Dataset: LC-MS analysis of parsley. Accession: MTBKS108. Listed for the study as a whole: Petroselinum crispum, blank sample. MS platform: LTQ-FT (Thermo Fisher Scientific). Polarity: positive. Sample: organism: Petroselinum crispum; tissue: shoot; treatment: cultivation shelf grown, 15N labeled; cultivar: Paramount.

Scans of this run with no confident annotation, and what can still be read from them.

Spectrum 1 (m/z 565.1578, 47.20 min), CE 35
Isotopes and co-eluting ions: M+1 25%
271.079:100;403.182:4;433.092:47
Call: Best ion formula, uncertain: C26H29O14+. A better scan would help confirm this.

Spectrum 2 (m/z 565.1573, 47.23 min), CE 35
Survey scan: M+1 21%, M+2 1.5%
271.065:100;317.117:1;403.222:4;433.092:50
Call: Best ion formula, uncertain: C26H29O14+. A better scan would help confirm this.
Fragment ions: m/z 433.092 C24H17O8+ | m/z 271.065 C8H15O10+
Ranked candidates: Apiin, O=c1cc(-c2ccc(O)cc2)oc2cc(OC3OC(CO)C(O)C(O)C3OC3OCC(O)(CO)C3O)cc(O)c12 as [M+H]+ (21%) | Pelargonidin 3-lathyroside, OCC1OC(Oc2cc3c(O)cc(O)cc3[o+]c2-c2ccc(O)cc2)C(OC2OCC(O)C(O)C2O)C(O)C1O as [M]+ (4%) | something else (75%)

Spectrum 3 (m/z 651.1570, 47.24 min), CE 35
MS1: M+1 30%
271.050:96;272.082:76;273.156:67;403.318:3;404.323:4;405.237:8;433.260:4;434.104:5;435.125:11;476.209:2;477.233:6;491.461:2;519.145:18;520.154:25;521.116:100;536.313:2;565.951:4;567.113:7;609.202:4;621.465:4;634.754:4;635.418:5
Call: Best ion formula, uncertain: C29H31O17+. A better scan would help confirm this.

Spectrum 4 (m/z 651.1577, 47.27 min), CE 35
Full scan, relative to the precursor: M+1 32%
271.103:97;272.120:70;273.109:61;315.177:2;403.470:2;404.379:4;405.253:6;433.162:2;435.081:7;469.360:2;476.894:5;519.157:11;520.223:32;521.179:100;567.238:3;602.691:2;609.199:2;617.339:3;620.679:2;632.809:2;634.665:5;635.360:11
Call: Best ion formula, uncertain: C29H31O17+. A better scan would help confirm this. Much of the strong signal is not assigned to this ion.

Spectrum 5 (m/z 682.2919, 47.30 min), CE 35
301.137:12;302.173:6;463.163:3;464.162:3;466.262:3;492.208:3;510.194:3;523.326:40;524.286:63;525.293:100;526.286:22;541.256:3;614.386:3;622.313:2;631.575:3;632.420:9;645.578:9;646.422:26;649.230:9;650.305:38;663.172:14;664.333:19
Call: Formula candidates: C30H52NO12S2+, score 0.23.

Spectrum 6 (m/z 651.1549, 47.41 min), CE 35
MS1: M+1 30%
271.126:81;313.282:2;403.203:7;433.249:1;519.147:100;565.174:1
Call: Best ion formula, uncertain: C29H31O17+. A better scan would help confirm this.

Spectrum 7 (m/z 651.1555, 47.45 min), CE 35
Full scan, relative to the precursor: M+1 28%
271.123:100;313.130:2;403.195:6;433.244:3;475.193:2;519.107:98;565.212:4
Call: Best ion formula, uncertain: C29H31O17+. A better scan would help confirm this. Much of the strong signal is not assigned to this ion.

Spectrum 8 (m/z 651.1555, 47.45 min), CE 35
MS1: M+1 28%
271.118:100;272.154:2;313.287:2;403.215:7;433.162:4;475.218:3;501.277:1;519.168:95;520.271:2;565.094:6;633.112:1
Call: Best ion formula, uncertain: C29H31O17+. A better scan would help confirm this.
Fragment ions: m/z 271.118 C13H19O6+

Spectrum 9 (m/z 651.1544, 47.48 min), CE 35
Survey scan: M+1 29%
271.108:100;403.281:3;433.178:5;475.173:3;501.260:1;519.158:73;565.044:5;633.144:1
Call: Best ion formula, uncertain: C29H31O17+. A better scan would help confirm this. Much of the strong signal is not assigned to this ion.

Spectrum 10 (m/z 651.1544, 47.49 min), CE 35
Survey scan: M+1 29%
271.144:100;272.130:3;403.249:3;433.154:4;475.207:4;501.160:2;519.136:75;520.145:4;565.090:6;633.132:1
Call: Best ion formula, uncertain: C29H31O17+. A better scan would help confirm this. Much of the strong signal is not assigned to this ion.

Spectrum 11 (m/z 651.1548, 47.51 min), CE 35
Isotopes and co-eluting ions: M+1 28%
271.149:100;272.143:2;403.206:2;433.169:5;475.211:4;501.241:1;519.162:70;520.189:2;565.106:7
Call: Best ion formula, uncertain: C29H31O17+. A better scan would help confirm this.
Fragment ions: m/z 271.149 C21H19+

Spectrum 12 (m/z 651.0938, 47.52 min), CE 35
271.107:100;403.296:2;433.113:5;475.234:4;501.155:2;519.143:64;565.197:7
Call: Formula candidates: C20H29KN4O16P+, score 0.56. The first would be C20H29N4O16P as [M+K]+. The spectrum may be mixed.

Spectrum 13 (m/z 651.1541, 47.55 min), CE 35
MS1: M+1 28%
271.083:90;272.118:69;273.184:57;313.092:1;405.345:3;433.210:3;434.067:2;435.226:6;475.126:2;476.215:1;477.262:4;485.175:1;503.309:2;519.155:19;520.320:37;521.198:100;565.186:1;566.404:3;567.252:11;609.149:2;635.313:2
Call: [M+H]+ of C29H34Cl2N6O3S2; best candidate, uncertain: Avatrombopag, O=C(Nc1nc(-c2cc(Cl)cs2)c(N2CCN(C3CCCCC3)CC2)s1)c1cnc(N2CCC(C(=O)O)CC2)c(Cl)c1. What was isolated is the M+2 isotope of that ion.

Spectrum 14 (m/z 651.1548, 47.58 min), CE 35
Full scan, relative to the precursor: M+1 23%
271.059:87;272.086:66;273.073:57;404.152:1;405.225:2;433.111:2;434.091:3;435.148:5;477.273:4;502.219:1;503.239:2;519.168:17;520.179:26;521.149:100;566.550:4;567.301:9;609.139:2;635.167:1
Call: [M+H]+ of C29H34Cl2N6O3S2; best candidate, uncertain: Avatrombopag, O=C(Nc1nc(-c2cc(Cl)cs2)c(N2CCN(C3CCCCC3)CC2)s1)c1cnc(N2CCC(C(=O)O)CC2)c(Cl)c1. What was isolated is the M+2 isotope of that ion.

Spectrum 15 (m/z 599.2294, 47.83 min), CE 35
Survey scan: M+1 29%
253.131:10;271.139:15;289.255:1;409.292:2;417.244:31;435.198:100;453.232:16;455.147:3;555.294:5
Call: Formula candidates: C23H39N2O16+, score 0.82. If C23H39N2O16+: main product ions: 453.232 C20H37O11+, 435.198 C18H31N2O10+, 271.139 C10H23O8+.

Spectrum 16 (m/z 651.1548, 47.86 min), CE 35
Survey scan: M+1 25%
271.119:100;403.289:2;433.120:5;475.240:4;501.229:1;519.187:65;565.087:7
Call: Best ion formula, uncertain: C29H31O17+. A better scan would help confirm this.
Fragment ions: m/z 519.187 C26H31O11+ | m/z 271.119 C13H19O6+
Ranked candidates: Apigenin 7-O-(6''-malonyl-apiosyl-glucoside), O=C(O)CC(=O)OCC1OC(OCC2OC(Oc3cc(O)c4c(=O)cc(-c5ccc(O)cc5)oc4c3)C(O)C(O)C2O)C(O)C1O as [M+H]+ (13%) | O=C(O)CC(=O)OCC1OC(Oc2cc3c(O)cc(O)cc3[o+]c2-c2ccc(O)cc2)C(OC2OCC(O)C(O)C2O)C(O)C1O as [M]+ (5%) | Malonylapiin, O=C(O)CC(=O)OCC1OC(Oc2cc(O)c3c(=O)cc(-c4ccc(O)cc4)oc3c2)C(OC2OCC(O)(CO)C2O)C(O)C1O as [M+H]+ (5%) | something else (77%)

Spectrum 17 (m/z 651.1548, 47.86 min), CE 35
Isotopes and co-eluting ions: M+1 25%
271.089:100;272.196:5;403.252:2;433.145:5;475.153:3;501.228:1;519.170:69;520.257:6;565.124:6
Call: Best ion formula, uncertain: C29H31O17+. A better scan would help confirm this. Much of the strong signal is not assigned to this ion.

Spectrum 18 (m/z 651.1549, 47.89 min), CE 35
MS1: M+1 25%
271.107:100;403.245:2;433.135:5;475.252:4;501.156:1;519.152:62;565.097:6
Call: Best ion formula, uncertain: C29H31O17+. A better scan would help confirm this. Much of the strong signal is not assigned to this ion.

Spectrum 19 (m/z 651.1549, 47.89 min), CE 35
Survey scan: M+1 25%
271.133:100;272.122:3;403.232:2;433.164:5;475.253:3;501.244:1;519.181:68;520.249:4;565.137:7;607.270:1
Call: Best ion formula, uncertain: C29H31O17+. A better scan would help confirm this.
Fragment ions: m/z 433.164 C26H25O6+ | m/z 271.133 C17H19O3+
Ranked candidates: Apigenin 7-O-(6''-malonyl-apiosyl-glucoside), O=C(O)CC(=O)OCC1OC(OCC2OC(Oc3cc(O)c4c(=O)cc(-c5ccc(O)cc5)oc4c3)C(O)C(O)C2O)C(O)C1O as [M+H]+ (13%) | O=C(O)CC(=O)OCC1OC(Oc2cc3c(O)cc(O)cc3[o+]c2-c2ccc(O)cc2)C(OC2OCC(O)C(O)C2O)C(O)C1O as [M]+ (5%) | Malonylapiin, O=C(O)CC(=O)OCC1OC(Oc2cc(O)c3c(=O)cc(-c4ccc(O)cc4)oc3c2)C(OC2OCC(O)(CO)C2O)C(O)C1O as [M+H]+ (5%) | something else (77%)

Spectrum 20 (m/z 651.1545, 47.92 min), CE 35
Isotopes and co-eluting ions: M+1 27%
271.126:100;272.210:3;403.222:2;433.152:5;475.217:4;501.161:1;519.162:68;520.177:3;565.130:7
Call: Best ion formula, uncertain: C29H31O17+. A better scan would help confirm this. Much of the strong signal is not assigned to this ion.

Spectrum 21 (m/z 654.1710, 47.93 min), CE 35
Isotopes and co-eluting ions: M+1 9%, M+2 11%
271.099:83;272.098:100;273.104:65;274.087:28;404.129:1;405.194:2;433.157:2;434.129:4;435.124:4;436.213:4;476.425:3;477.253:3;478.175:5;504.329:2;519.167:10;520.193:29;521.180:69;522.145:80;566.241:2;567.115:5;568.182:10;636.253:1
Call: Formula candidates: C32H33NO12P+, score 0.19.

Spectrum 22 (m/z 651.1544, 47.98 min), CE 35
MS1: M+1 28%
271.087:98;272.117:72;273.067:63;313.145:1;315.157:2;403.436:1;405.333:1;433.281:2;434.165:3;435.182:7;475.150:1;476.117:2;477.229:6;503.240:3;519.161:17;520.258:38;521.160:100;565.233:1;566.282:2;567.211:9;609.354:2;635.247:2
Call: Best ion formula, uncertain: C29H31O17+. A better scan would help confirm this. Much of the strong signal is not assigned to this ion.
